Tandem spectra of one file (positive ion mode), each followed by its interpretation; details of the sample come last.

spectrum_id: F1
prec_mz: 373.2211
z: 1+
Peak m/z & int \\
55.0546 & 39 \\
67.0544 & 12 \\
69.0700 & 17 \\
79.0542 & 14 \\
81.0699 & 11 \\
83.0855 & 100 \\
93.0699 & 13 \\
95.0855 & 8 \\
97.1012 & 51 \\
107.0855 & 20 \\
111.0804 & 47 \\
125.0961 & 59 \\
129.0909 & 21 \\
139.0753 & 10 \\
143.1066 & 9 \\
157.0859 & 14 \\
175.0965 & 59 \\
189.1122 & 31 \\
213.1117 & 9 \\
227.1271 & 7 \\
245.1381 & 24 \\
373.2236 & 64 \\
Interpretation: Ion formula probably C19H33O7+. Retention 4.3 min.
Peak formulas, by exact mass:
- 55.0546 C4H7+
- 67.0544 C5H7+
- 69.0700 C5H9+
- 79.0542 C6H7+
- 81.0699 C6H9+
- 83.0855 C6H11+
- 93.0699 C7H9+
- 95.0855 C7H11+
- 97.1012 C7H13+
- 107.0855 C8H11+
- 111.0804 C7H11O+
- 125.0961 C8H13O+
- 129.0909 C7H13O2+
- 139.0753 C8H11O2+
- 143.1066 C8H15O2+
- 157.0859 C8H13O3+
- 175.0965 C8H15O4+
- 189.1122 C9H17O4+
- 213.1117 C11H17O4+
- 227.1271 C12H19O4+
- 245.1381 C12H21O5+
- 373.2236 C19H33O7+ (precursor)

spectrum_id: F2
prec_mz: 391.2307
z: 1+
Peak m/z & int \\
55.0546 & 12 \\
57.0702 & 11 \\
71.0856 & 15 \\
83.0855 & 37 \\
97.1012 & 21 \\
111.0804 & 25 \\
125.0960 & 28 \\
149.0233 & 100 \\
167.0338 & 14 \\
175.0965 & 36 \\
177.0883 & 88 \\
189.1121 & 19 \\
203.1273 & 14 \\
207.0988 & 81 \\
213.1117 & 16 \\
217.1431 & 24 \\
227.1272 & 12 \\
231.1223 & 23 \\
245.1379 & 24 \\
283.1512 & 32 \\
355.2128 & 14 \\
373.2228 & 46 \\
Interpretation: Low-mass fragments fit 125.0960 C8H13O+, 111.0804 C7H11O+, 97.1012 C7H13+, 83.0855 C6H11+, 71.0856 C5H11+, 57.0702 C4H9+, 55.0546 C4H7+. Retention 4.4 min.

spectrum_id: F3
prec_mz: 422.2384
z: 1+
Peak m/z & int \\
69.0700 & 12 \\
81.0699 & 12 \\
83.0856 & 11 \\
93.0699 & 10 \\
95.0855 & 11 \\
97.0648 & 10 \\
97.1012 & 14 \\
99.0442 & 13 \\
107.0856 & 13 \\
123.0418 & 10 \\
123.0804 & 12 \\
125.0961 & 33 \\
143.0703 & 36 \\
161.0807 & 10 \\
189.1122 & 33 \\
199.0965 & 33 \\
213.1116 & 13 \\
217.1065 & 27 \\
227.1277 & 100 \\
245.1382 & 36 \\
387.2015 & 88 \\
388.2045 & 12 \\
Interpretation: Ion formula probably C19H36NO9+. Retention 4.4 min.
Peak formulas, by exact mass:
- 69.0700 C5H9+
- 81.0699 C6H9+
- 83.0856 C6H11+
- 93.0699 C7H9+
- 95.0855 C7H11+
- 97.0648 C6H9O+
- 97.1012 C7H13+
- 99.0442 C5H7O2+
- 107.0856 C8H11+
- 123.0804 C8H11O+
- 125.0961 C8H13O+
- 143.0703 C7H11O3+
- 161.0807 C7H13O4+
- 189.1122 C9H17O4+
- 199.0965 C10H15O4+
- 213.1116 C11H17O4+
- 217.1065 C10H17O5+
- 227.1277 C12H19O4+
- 245.1382 C12H21O5+
- 387.2015 C19H31O8+ loss of H2O + NH3

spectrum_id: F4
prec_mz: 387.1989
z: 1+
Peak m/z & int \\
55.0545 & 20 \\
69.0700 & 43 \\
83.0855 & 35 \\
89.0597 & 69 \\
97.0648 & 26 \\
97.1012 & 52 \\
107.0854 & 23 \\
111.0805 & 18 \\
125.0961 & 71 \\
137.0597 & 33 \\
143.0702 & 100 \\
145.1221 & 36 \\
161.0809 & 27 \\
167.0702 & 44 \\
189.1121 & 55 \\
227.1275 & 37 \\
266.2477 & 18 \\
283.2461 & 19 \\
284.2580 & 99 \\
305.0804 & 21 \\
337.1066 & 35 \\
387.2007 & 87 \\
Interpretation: Ion formula probably C17H32NaO8+. Another ion of the same compound would help confirm this. Retention 4.4 min.
Peak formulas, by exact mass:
- 55.0545 C4H7+
- 69.0700 C5H9+
- 83.0855 C6H11+
- 89.0597 C4H9O2+
- 97.0648 C6H9O+
- 97.1012 C7H13+
- 107.0854 C8H11+
- 111.0805 C7H11O+
- 125.0961 C8H13O+
- 137.0597 C8H9O2+
- 143.0702 C7H11O3+
- 145.1221 C8H17O2+
- 161.0809 C7H13O4+
- 167.0702 C9H11O3+
- 189.1121 C9H17O4+
- 227.1275 C12H19O4+
- 387.2007 C17H32NaO8+ (precursor)

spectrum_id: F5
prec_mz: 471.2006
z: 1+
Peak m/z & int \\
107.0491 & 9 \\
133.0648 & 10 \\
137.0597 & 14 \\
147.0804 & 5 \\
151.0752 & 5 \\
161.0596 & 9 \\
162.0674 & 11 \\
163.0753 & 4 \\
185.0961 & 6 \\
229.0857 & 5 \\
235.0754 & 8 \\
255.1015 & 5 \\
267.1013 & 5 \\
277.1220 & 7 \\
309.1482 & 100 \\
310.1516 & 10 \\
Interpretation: Ion formula probably C26H31O8+. Retention 4.4 min.
Peak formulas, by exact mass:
- 107.0491 C7H7O+
- 133.0648 C9H9O+
- 137.0597 C8H9O2+
- 147.0804 C10H11O+
- 151.0752 C9H11O2+
- 161.0596 C10H9O2+
- 162.0674 C10H10O2+•
- 163.0753 C10H11O2+
- 185.0961 C13H13O+
- 229.0857 C14H13O3+
- 235.0754 C16H11O2+
- 255.1015 C16H15O3+
- 267.1013 C17H15O3+
- 277.1220 C19H17O2+
- 309.1482 C20H21O3+

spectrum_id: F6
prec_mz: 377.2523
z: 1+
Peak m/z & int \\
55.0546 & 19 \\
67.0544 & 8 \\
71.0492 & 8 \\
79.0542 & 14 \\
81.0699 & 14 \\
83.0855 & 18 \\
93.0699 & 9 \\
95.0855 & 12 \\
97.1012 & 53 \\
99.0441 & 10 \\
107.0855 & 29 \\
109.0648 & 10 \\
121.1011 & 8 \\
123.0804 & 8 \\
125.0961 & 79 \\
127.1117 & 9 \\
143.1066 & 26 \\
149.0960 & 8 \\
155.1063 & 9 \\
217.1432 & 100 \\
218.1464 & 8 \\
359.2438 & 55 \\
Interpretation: Ion formula probably C19H37O7+. Retention 4.4 min.
Peak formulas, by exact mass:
- 55.0546 C4H7+
- 67.0544 C5H7+
- 71.0492 C4H7O+
- 79.0542 C6H7+
- 81.0699 C6H9+
- 83.0855 C6H11+
- 93.0699 C7H9+
- 95.0855 C7H11+
- 97.1012 C7H13+
- 99.0441 C5H7O2+
- 107.0855 C8H11+
- 109.0648 C7H9O+
- 121.1011 C9H13+
- 123.0804 C8H11O+
- 125.0961 C8H13O+
- 127.1117 C8H15O+
- 143.1066 C8H15O2+
- 149.0960 C10H13O+
- 155.1063 C9H15O2+
- 217.1432 C11H21O4+
- 359.2438 C19H35O6+ loss of H2O

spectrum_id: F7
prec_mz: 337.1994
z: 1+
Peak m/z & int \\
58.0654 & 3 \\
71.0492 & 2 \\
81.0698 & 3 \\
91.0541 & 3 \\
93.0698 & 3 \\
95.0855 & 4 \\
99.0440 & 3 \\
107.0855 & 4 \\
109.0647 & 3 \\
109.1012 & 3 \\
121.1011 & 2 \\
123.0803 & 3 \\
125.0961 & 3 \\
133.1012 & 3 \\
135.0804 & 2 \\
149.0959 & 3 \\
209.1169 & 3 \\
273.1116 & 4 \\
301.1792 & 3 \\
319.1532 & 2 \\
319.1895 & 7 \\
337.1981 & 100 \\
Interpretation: Losses from the precursor: H2O to 319.1895, 2 H2O to 301.1792. Low-mass fragments fit 149.0959 C10H13O+, 135.0804 C9H11O+, 133.1012 C10H13+, 125.0961 C8H13O+, 123.0803 C8H11O+, 121.1011 C9H13+, 109.1012 C8H13+, 109.0647 C7H9O+, 107.0855 C8H11+, 99.0440 C5H7O2+, 95.0855 C7H11+, 93.0698 C7H9+, 91.0541 C7H7+, 81.0698 C6H9+, 71.0492 C4H7O+, 58.0654 C3H8N+. Often a marker: 91.0541 (benzyl or tropylium); isomers are possible. Retention 4.4 min.

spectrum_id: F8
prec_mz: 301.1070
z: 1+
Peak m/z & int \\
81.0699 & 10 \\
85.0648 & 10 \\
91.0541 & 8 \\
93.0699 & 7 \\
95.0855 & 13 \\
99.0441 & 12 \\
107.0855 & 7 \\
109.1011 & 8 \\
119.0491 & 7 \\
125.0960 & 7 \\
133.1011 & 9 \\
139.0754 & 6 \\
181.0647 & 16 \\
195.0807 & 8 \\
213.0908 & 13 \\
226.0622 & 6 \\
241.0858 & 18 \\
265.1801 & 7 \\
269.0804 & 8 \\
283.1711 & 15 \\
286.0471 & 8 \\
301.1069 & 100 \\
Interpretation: Ion formula probably C17H17O5+. Retention 4.4 min.
Peak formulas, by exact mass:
- 81.0699 C6H9+
- 85.0648 C5H9O+
- 91.0541 C7H7+
- 93.0699 C7H9+
- 95.0855 C7H11+
- 99.0441 C5H7O2+
- 107.0855 C8H11+
- 119.0491 C8H7O+
- 133.1011 C10H13+
- 139.0754 C8H11O2+
- 181.0647 C13H9O+
- 195.0807 C14H11O+
- 213.0908 C14H13O2+ loss of C3H4O3
- 226.0622 C14H10O3+•
- 241.0858 C15H13O3+ loss of C2H4O2
- 269.0804 C16H13O4+ loss of CH4O
- 301.1069 C17H17O5+ (precursor)
Ranked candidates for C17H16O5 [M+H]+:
- Methyllinderone, COC(C=Cc1ccccc1)=C1C(=O)C(OC)=C(OC)C1=O 0.21
- other 0.79

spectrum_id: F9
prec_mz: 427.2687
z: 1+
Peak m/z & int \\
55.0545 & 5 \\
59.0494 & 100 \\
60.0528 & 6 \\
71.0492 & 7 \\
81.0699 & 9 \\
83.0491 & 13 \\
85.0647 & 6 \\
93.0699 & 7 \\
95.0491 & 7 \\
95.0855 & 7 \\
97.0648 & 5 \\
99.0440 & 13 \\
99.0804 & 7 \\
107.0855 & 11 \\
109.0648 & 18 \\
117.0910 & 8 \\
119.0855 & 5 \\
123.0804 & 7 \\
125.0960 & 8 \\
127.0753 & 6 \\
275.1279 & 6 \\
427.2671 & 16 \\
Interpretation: Formula candidates: C23H39O7+ (score 0.83, explains 93%). Assuming C23H39O7+: peaks explained: 127.0753 C7H11O2+, 125.0960 C8H13O+, 123.0804 C8H11O+, 119.0855 C9H11+, 117.0910 C6H13O2+, 109.0648 C7H9O+, 107.0855 C8H11+, 99.0804 C6H11O+, 99.0440 C5H7O2+, 97.0648 C6H9O+, 95.0855 C7H11+, 95.0491 C6H7O+, 93.0699 C7H9+, 85.0647 C5H9O+, 83.0491 C5H7O+, 81.0699 C6H9+, 71.0492 C4H7O+, 59.0494 C3H7O+, 55.0545 C4H7+. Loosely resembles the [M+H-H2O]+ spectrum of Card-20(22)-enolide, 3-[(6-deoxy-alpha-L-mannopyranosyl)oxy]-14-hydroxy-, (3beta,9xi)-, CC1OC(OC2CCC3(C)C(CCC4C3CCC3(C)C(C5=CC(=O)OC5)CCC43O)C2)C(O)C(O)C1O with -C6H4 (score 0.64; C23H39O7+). Retention 4.4 min.

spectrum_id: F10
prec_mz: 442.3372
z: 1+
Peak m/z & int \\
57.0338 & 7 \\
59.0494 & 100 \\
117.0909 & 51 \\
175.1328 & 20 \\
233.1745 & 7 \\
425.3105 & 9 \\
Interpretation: [M+NH4]+ of C21H44O8, probably PPG (7), CC(O)COC(C)COC(C)COC(C)COC(C)COC(C)COC(C)CO. Class: Organooxygen compounds. Retention 4.5 min.
Peak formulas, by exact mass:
- 57.0338 C3H5O+
- 59.0494 C3H7O+
- 117.0909 C6H13O2+
- 175.1328 C9H19O3+
- 233.1745 C12H25O4+
- 425.3105 C21H45O8+ loss of NH3
Ranked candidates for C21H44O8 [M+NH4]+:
- PPG (7), CC(O)COC(C)COC(C)COC(C)COC(C)COC(C)COC(C)CO 0.86
- CC(O)COCC(C)OCC(C)OCC(C)OCC(C)OCC(C)OCC(C)O 0.03
- other 0.11

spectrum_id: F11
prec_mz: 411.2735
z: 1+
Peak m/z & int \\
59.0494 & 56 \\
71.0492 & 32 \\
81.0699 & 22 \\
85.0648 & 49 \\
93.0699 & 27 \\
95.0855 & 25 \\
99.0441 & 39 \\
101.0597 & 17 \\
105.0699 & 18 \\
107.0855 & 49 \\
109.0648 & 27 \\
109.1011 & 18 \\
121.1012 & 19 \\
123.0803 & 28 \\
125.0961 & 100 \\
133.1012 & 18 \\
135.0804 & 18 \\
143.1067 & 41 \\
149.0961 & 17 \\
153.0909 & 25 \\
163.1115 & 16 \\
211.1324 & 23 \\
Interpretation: Ion C23H39O6+, likely [M+H]+ of C23H38O6; structure open. Retention 4.5 min.
Peak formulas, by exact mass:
- 59.0494 C3H7O+
- 71.0492 C4H7O+
- 81.0699 C6H9+
- 85.0648 C5H9O+
- 93.0699 C7H9+
- 95.0855 C7H11+
- 99.0441 C5H7O2+
- 101.0597 C5H9O2+
- 105.0699 C8H9+
- 107.0855 C8H11+
- 109.0648 C7H9O+
- 109.1011 C8H13+
- 121.1012 C9H13+
- 123.0803 C8H11O+
- 125.0961 C8H13O+
- 133.1012 C10H13+
- 135.0804 C9H11O+
- 143.1067 C8H15O2+
- 149.0961 C10H13O+
- 153.0909 C9H13O2+
- 163.1115 C11H15O+
- 211.1324 C12H19O3+

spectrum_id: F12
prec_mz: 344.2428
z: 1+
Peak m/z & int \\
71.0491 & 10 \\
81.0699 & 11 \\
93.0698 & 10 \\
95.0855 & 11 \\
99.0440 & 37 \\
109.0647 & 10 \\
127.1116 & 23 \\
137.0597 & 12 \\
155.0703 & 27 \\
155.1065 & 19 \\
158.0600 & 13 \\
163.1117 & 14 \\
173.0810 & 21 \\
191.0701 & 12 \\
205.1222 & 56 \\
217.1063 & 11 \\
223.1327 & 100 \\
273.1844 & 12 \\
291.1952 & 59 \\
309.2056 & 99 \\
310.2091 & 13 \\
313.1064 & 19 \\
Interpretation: Ion C18H34NO5+, likely [M+NH4]+ of C18H30O5; structure open. Retention 4.5 min.
Peak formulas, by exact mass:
- 71.0491 C4H7O+
- 81.0699 C6H9+
- 93.0698 C7H9+
- 95.0855 C7H11+
- 99.0440 C5H7O2+
- 109.0647 C7H9O+
- 127.1116 C8H15O+
- 137.0597 C8H9O2+
- 155.0703 C8H11O3+
- 155.1065 C9H15O2+
- 158.0600 C10H8NO+
- 163.1117 C11H15O+
- 173.0810 C8H13O4+
- 217.1063 C10H17O5+
- 273.1844 C18H25O2+ loss of H9NO3
- 291.1952 C18H27O3+ loss of 2 H2O + NH3
- 309.2056 C18H29O4+ loss of H2O + NH3

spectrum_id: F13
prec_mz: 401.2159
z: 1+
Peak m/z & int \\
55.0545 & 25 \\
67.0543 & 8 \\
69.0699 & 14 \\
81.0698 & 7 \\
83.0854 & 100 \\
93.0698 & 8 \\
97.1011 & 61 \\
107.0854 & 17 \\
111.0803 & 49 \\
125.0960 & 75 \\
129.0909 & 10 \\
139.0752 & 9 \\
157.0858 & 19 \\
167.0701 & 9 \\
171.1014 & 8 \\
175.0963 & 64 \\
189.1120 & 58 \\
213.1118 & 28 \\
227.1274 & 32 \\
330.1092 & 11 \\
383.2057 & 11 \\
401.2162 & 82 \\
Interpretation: Ion formula probably C20H33O8+. Retention 4.5 min.
Peak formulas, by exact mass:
- 55.0545 C4H7+
- 67.0543 C5H7+
- 69.0699 C5H9+
- 81.0698 C6H9+
- 83.0854 C6H11+
- 93.0698 C7H9+
- 97.1011 C7H13+
- 107.0854 C8H11+
- 111.0803 C7H11O+
- 125.0960 C8H13O+
- 129.0909 C7H13O2+
- 139.0752 C8H11O2+
- 157.0858 C8H13O3+
- 167.0701 C9H11O3+
- 171.1014 C9H15O3+
- 175.0963 C8H15O4+
- 189.1120 C9H17O4+
- 213.1118 C11H17O4+
- 227.1274 C12H19O4+
- 383.2057 C20H31O7+ loss of H2O
- 401.2162 C20H33O8+ (precursor)

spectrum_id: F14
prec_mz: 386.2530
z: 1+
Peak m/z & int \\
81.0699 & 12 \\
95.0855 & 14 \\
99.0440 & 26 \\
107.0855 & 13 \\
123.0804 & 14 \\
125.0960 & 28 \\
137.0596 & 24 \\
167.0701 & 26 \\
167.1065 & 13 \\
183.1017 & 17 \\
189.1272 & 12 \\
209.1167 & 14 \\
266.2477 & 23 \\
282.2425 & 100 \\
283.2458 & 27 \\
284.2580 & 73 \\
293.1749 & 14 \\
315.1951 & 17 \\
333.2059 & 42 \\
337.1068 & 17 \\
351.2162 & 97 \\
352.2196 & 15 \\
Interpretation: Ion formula probably C20H36NO6+. This scan alone may not settle the call. Retention 4.5 min.
Peak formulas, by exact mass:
- 81.0699 C6H9+
- 95.0855 C7H11+
- 99.0440 C5H7O2+
- 107.0855 C8H11+
- 123.0804 C8H11O+
- 125.0960 C8H13O+
- 137.0596 C8H9O2+
- 167.0701 C9H11O3+
- 167.1065 C10H15O2+
- 183.1017 C10H15O3+
- 189.1272 C13H17O+
- 209.1167 C12H17O3+
- 266.2477 C17H32NO+
- 282.2425 C17H32NO2+
- 284.2580 C17H34NO2+
- 293.1749 C17H25O4+ loss of C3H11NO2
- 315.1951 C20H27O3+ loss of H9NO3
- 333.2059 C20H29O4+ loss of 2 H2O + NH3
- 351.2162 C20H31O5+ loss of H2O + NH3

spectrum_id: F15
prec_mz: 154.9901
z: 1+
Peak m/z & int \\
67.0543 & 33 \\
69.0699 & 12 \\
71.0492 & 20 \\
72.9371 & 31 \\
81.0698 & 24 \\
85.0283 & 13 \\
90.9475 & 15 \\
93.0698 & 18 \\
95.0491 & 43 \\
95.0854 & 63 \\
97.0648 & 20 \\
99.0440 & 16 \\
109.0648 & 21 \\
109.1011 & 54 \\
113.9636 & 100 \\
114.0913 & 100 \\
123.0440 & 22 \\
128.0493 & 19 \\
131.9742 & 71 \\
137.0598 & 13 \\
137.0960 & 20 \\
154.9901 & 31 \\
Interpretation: Likely iron adduct ion: FeC4H7N2O+. This scan alone may not settle the call. Retention 4.5 min.

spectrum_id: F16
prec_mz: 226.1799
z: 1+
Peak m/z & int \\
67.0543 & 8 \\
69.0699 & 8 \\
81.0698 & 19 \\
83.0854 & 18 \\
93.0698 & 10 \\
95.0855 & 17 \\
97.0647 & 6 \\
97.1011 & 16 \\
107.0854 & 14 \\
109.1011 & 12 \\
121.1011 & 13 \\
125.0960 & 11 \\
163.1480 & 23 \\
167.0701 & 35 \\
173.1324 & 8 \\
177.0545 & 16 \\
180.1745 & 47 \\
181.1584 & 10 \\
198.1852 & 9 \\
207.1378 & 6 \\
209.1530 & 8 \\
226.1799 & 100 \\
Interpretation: Ion formula probably C13H24NO2+. Retention 4.5 min.
Peak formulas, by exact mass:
- 67.0543 C5H7+
- 69.0699 C5H9+
- 81.0698 C6H9+
- 83.0854 C6H11+
- 93.0698 C7H9+
- 95.0855 C7H11+
- 97.0647 C6H9O+
- 97.1011 C7H13+
- 107.0854 C8H11+
- 109.1011 C8H13+
- 121.1011 C9H13+
- 125.0960 C8H13O+
- 163.1480 C12H19+ loss of CH5NO2
- 173.1324 C13H17+ loss of 2 H2O + NH3
- 180.1745 C12H22N+ loss of CH2O2
- 181.1584 C12H21O+ loss of CH3NO
- 198.1852 C12H24NO+ loss of CO
- 209.1530 C13H21O2+ loss of NH3
- 226.1799 C13H24NO2+ (precursor)

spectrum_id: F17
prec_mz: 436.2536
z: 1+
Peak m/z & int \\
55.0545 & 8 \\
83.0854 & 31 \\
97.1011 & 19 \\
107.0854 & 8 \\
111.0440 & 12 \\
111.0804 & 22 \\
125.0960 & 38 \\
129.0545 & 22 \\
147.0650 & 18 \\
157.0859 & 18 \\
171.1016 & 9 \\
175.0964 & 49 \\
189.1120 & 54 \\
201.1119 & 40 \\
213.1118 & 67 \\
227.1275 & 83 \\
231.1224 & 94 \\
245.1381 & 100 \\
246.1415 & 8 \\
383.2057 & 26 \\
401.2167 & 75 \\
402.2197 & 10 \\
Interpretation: Ion formula probably C20H38NO9+. Retention 4.5 min.
Peak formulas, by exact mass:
- 55.0545 C4H7+
- 83.0854 C6H11+
- 97.1011 C7H13+
- 107.0854 C8H11+
- 111.0440 C6H7O2+
- 111.0804 C7H11O+
- 125.0960 C8H13O+
- 129.0545 C6H9O3+
- 147.0650 C6H11O4+
- 157.0859 C8H13O3+
- 171.1016 C9H15O3+
- 175.0964 C8H15O4+
- 189.1120 C9H17O4+
- 201.1119 C10H17O4+
- 213.1118 C11H17O4+
- 227.1275 C12H19O4+
- 231.1224 C11H19O5+
- 245.1381 C12H21O5+
- 383.2057 C20H31O7+ loss of 2 H2O + NH3
- 401.2167 C20H33O8+ loss of H2O + NH3

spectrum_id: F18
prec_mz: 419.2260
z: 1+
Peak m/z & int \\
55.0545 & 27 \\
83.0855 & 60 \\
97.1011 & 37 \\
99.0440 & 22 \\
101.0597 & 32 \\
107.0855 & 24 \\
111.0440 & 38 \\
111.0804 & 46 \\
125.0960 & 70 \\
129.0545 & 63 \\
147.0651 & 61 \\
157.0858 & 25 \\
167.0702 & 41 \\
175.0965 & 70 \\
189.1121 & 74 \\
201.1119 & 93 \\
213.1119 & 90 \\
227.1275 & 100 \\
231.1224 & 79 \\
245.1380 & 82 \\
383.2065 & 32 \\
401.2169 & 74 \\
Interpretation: Likely magnesium adduct ion: MgC17H36N4O4Cl+. Retention 4.5 min.

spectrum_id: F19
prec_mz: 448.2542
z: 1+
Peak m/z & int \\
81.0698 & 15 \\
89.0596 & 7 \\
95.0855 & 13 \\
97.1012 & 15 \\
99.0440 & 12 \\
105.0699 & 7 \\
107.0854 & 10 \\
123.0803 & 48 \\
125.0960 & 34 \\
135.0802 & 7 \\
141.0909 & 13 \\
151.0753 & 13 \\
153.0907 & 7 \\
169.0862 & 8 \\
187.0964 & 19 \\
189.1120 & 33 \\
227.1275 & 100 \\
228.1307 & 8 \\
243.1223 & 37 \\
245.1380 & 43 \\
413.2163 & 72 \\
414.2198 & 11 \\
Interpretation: Ion formula probably C21H38NO9+. Retention 4.5 min.
Peak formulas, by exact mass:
- 81.0698 C6H9+
- 89.0596 C4H9O2+
- 95.0855 C7H11+
- 97.1012 C7H13+
- 99.0440 C5H7O2+
- 105.0699 C8H9+
- 107.0854 C8H11+
- 123.0803 C8H11O+
- 125.0960 C8H13O+
- 135.0802 C9H11O+
- 141.0909 C8H13O2+
- 151.0753 C9H11O2+
- 153.0907 C9H13O2+
- 169.0862 C9H13O3+
- 187.0964 C9H15O4+
- 189.1120 C9H17O4+
- 227.1275 C12H19O4+
- 243.1223 C12H19O5+
- 245.1380 C12H21O5+
- 413.2163 C21H33O8+ loss of H2O + NH3

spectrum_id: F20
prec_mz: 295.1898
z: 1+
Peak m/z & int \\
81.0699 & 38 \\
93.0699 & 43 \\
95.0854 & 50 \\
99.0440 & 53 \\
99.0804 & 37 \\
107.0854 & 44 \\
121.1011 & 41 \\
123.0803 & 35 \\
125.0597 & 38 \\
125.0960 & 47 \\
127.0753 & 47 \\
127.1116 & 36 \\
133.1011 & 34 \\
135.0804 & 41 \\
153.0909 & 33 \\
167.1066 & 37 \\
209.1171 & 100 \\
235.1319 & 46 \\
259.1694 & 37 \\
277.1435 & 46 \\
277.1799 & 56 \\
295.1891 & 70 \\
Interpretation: Ion C17H27O4+, likely [M+H]+ of C17H26O4; structure open. Retention 4.6 min.
Peak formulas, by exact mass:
- 81.0699 C6H9+
- 93.0699 C7H9+
- 95.0854 C7H11+
- 99.0440 C5H7O2+
- 99.0804 C6H11O+
- 107.0854 C8H11+
- 121.1011 C9H13+
- 123.0803 C8H11O+
- 125.0597 C7H9O2+
- 125.0960 C8H13O+
- 127.0753 C7H11O2+
- 127.1116 C8H15O+
- 133.1011 C10H13+
- 135.0804 C9H11O+
- 153.0909 C9H13O2+
- 167.1066 C10H15O2+
- 209.1171 C12H17O3+ loss of C5H10O
- 235.1319 C14H19O3+ loss of C3H8O
- 259.1694 C17H23O2+ loss of 2 H2O
- 277.1799 C17H25O3+ loss of H2O
- 295.1891 C17H27O4+ (precursor)

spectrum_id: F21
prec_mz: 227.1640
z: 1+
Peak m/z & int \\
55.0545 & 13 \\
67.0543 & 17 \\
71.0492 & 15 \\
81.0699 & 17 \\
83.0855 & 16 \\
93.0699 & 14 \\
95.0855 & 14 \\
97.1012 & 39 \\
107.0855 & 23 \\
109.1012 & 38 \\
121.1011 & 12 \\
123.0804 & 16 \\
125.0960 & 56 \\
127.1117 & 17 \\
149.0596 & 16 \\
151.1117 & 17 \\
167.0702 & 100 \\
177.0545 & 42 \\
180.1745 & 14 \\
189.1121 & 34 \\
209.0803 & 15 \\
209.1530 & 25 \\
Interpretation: Ion C13H23O3+, likely [M+H]+ of C13H22O3; structure open. Retention 4.6 min.
Peak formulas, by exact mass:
- 55.0545 C4H7+
- 67.0543 C5H7+
- 71.0492 C4H7O+
- 81.0699 C6H9+
- 83.0855 C6H11+
- 93.0699 C7H9+
- 95.0855 C7H11+
- 97.1012 C7H13+
- 107.0855 C8H11+
- 109.1012 C8H13+
- 121.1011 C9H13+
- 123.0804 C8H11O+
- 125.0960 C8H13O+
- 127.1117 C8H15O+
- 151.1117 C10H15O+ loss of C3H8O2
- 209.1530 C13H21O2+ loss of H2O

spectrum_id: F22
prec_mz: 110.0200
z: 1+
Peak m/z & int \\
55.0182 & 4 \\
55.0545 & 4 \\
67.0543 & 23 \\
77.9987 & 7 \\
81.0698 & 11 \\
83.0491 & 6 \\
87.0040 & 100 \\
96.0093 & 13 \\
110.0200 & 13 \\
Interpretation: Likely magnesium adduct ion: MgC2H4N3O+. This scan alone may not settle the call. Retention 4.6 min.

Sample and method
Source given for the study: built environment
MS platform: Q Exactive
Sample metadata: extract: 50% ethanol; setting: teaching building; surface location: Male Statue; method: C18 positive ESI Q Exactive Plus; material: wood surface swab
Dataset: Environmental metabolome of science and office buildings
